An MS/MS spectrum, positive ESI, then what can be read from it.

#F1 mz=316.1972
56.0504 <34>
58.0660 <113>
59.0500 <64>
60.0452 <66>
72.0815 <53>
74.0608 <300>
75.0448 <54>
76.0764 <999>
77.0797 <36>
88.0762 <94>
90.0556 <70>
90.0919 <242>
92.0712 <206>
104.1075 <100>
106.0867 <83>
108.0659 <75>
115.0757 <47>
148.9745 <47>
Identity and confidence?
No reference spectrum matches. No confident formula. Small ions: 108.0659 C3H10NO3+, 106.0867 C4H12NO2+, 104.1075 C5H14NO+, 92.0712 C3H10NO2+, 90.0919 C4H12NO+, 90.0556 C3H8NO2+, 88.0762 C4H10NO+, 76.0764 C3H10NO+, 75.0448 C3H7O2+, 74.0608 C3H8NO+, 72.0815 C4H10N+, 60.0452 C2H6NO+, 59.0500 C3H7O+, 58.0660 C3H8N+. Elutes at 299 s.

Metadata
Sample origin: Theonella swinhoei
Acquired on: Q Exactive
Preparation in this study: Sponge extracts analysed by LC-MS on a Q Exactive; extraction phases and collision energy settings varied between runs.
Dataset: Theonella swinhoei (white chemotype)
